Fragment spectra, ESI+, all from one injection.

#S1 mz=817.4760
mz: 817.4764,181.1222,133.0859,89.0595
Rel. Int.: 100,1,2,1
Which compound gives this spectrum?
Ion C36H74NaO18+, likely [M+Na]+ of C36H74O18; structure open. Class: Organooxygen compounds. This ion alone may not settle the call. Observed at 4.5 min.

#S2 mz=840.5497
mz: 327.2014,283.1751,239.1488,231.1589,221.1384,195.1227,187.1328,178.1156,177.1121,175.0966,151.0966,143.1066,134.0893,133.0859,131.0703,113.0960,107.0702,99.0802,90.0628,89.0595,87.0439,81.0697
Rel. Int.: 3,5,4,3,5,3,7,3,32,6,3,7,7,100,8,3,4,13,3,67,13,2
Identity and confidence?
Ion formula probably C38H82NO18+. Observed at 4.5 min.

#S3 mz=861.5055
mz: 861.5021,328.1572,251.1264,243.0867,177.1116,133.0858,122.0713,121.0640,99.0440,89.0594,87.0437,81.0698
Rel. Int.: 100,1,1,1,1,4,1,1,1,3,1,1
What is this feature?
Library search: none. No confident formula. Small ions: 99.0440 C5H7O2+, 89.0594 C4H9O2+, 87.0437 C4H7O2+, 81.0698 C6H9+. Observed at 4.5 min.

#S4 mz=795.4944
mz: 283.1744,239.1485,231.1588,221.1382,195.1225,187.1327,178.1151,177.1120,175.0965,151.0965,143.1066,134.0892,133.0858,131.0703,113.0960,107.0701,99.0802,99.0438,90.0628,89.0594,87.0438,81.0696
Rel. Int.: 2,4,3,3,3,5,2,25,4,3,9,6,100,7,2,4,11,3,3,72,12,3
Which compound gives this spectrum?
Ion formula probably C36H75O18+. This ion alone may not settle the call. Observed at 4.5 min.

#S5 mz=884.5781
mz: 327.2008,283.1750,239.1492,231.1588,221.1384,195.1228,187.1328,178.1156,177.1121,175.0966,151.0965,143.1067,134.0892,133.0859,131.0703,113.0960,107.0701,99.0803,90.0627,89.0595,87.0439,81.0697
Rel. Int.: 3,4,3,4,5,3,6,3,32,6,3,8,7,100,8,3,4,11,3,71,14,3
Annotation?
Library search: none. No confident formula. Small ions: 143.1067 C8H15O2+, 131.0703 C6H11O3+, 99.0803 C6H11O+, 89.0595 C4H9O2+, 87.0439 C4H7O2+. Observed at 4.6 min.

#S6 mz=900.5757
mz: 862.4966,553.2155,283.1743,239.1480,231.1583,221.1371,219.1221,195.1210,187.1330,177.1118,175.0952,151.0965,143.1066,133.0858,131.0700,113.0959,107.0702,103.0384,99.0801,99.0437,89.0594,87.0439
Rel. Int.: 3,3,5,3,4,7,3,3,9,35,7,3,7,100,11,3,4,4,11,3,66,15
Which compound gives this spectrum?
Ion formula probably C40H86NO20+. Observed at 4.6 min.

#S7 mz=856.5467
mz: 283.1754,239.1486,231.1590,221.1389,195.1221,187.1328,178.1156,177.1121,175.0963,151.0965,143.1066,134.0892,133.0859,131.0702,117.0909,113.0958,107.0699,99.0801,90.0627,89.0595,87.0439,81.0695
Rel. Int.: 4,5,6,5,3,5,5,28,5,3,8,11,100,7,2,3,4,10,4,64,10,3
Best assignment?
Peaks explained: 177.1121 C8H17O4+, 99.0801 C6H11O+, 89.0595 C4H9O2+, 87.0439 C4H7O2+. Ion formula probably C38H82NO19+. Class: Organooxygen compounds. Observed at 4.6 min.
Possible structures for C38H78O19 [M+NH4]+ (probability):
  CCC(CO)(COCCOCCOCCOCCOCCOCCOCCOCCO)COCCOCCOCCOCCOCCOCCOCCOCCO (in silico), p=0.08
  OCCOCCOCCOCCOCCOCCOCCOCCOCCCCOCCOCCOCCOCCOCCOCCOCCOCCOCCO, p=0.04
  not listed, p=0.88

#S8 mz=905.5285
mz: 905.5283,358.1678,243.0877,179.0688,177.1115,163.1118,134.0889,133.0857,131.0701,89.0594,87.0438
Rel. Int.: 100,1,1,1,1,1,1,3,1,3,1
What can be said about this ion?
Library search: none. No confident formula. Small ions: 163.1118 C11H15O+, 131.0701 C6H11O3+, 89.0594 C4H9O2+, 87.0438 C4H7O2+. Observed at 4.6 min.

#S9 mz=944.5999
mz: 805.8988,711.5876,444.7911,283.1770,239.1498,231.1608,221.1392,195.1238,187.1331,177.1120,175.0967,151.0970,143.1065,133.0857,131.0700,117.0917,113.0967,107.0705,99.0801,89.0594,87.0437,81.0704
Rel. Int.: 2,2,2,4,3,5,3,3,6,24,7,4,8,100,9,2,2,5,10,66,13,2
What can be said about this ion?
Ion formula probably C42H90NO21+. Observed at 4.7 min.

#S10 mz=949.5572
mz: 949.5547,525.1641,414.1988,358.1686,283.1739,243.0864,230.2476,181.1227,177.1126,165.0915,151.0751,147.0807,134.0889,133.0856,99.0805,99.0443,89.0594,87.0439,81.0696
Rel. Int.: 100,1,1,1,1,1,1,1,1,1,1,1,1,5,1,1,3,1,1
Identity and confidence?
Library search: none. No confident formula. Small ions: 165.0915 C10H13O2+, 99.0805 C6H11O+, 89.0594 C4H9O2+, 87.0439 C4H7O2+, 81.0696 C6H9+. Observed at 4.7 min.

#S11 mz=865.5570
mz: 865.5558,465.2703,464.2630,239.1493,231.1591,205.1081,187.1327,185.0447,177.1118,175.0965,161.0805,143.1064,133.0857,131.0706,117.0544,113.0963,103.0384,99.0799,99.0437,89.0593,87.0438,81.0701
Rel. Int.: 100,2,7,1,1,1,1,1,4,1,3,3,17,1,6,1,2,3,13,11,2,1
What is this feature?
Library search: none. No confident formula. Small ions: 143.1064 C8H15O2+, 117.0544 C5H9O3+, 103.0384 C4H7O3+, 89.0593 C4H9O2+, 87.0438 C4H7O2+. Observed at 4.7 min.

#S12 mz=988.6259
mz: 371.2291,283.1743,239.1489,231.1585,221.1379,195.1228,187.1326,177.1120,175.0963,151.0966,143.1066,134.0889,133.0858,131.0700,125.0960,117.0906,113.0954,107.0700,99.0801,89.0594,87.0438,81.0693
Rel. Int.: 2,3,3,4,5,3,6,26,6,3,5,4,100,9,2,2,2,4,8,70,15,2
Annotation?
Peaks explained: 177.1120 C8H17O4+, 89.0594 C4H9O2+. Ion formula probably C44H94NO22+. Observed at 4.7 min.
Possible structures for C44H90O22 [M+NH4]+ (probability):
  OCCOCCOCCOCCOCCOCCOCCOCCOCCOCCOCCCCOCCOCCOCCOCCOCCOCCOCCOCCOCCOCCO, p=0.08
  CCOCCOCCOCCOCCOCCOCCOCCOCCOCCOCCOCCOCCOCCOCCOCCOCCOCCOCCOCCOCCOCCO (in silico), p=0.08
  not listed, p=0.84

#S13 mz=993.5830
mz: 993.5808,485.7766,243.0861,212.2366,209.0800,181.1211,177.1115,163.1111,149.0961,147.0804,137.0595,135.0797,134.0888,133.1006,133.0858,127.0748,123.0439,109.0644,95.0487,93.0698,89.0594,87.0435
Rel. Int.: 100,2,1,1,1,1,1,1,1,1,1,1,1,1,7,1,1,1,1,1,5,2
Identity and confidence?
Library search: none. No confident formula. Small ions: 149.0961 C10H13O+, 123.0439 C7H7O2+, 93.0698 C7H9+, 89.0594 C4H9O2+, 87.0435 C4H7O2+. Observed at 4.7 min.

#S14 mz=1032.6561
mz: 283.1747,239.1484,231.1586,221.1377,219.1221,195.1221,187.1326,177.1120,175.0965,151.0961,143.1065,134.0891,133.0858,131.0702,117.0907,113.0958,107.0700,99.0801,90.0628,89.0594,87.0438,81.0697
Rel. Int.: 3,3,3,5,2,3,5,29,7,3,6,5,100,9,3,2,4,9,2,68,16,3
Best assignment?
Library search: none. No confident formula. Small ions: 143.1065 C8H15O2+, 131.0702 C6H11O3+, 89.0594 C4H9O2+, 87.0438 C4H7O2+. Observed at 4.8 min.

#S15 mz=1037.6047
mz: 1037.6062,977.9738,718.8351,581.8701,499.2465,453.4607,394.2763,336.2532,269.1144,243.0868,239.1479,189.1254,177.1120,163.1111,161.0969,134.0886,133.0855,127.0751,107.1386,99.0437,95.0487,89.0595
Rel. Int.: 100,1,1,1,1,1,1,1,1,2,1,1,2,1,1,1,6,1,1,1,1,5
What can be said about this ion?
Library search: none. No confident formula. Small ions: 127.0751 C7H11O2+, 89.0595 C4H9O2+. Observed at 4.8 min.

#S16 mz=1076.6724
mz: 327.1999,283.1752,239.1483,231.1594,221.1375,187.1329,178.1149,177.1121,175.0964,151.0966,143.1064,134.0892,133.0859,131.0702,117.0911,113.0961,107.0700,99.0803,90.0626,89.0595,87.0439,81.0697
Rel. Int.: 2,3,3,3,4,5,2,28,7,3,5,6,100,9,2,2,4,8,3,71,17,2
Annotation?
Ion formula probably C48H102NO24+. Observed at 4.9 min.
Possible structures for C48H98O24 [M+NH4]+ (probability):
  OCCOCCOCCOCCOCCOCCOCCOCCOCCOCCOCCOCCCCOCCOCCOCCOCCOCCOCCOCCOCCOCCOCCOCCO, p=0.15
  CCC(COCCOCCOCCOCCOCCOCCOCCO)(COCCOCCOCCOCCOCCOCCOCCO)COCCOCCOCCOCCOCCOCCOCCO (in silico), p=0.06
  not listed, p=0.79

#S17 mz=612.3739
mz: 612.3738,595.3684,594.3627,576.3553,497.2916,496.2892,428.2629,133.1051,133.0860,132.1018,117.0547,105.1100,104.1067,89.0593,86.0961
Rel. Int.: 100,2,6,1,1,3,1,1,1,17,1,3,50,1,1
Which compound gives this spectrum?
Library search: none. Formula candidates: C32H54NO10+ (score 0.89, explains 83%). Precursor loses H2O to 594.3627. Small ions: 132.1018 C6H14NO2+, 104.1067 C5H14NO+. Observed at 4.9 min.

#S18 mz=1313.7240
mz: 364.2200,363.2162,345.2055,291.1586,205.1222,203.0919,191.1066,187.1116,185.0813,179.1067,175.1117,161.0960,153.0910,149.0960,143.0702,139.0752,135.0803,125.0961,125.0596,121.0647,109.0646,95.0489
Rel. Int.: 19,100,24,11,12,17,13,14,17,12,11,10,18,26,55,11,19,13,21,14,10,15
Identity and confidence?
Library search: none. No confident formula. Small ions: 149.0960 C10H13O+, 143.0702 C7H11O3+, 135.0803 C9H11O+, 125.0596 C7H9O2+, 121.0647 C8H9O+. Observed at 4.9 min.

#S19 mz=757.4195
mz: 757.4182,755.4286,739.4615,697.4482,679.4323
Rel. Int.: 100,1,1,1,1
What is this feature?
Ion formula probably C33H66NaO17+. This ion alone may not settle the call. Observed at 5.0 min.

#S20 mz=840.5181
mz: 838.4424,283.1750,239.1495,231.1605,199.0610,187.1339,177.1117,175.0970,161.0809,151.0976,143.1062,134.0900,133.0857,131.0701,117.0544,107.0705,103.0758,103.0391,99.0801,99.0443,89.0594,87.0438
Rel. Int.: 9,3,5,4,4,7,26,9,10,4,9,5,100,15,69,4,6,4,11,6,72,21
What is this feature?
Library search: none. No confident formula. Small ions: 131.0701 C6H11O3+, 117.0544 C5H9O3+, 99.0443 C5H7O2+, 89.0594 C4H9O2+, 87.0438 C4H7O2+. Observed at 5.1 min.

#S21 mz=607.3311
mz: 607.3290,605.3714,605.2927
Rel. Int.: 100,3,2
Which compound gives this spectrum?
Ion formula probably C27H52NaO13+. This scan alone may not settle the call. Observed at 5.1 min.

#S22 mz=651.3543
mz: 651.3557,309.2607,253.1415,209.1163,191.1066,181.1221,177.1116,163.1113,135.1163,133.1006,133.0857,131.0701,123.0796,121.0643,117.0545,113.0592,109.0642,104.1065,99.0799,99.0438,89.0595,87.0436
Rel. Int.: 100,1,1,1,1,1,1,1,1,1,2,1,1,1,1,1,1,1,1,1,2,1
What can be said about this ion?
Ion formula probably C29H56NaO14+. This ion alone may not settle the call. Observed at 5.2 min.

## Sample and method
Organism: Ostreopsis
Mass spectrometer: LTQ Orbitrap Elite
Run details: method: HCD 25 fragmentation; material: culture supernatant; extract: PPL solid phase extraction at pH 2
Title: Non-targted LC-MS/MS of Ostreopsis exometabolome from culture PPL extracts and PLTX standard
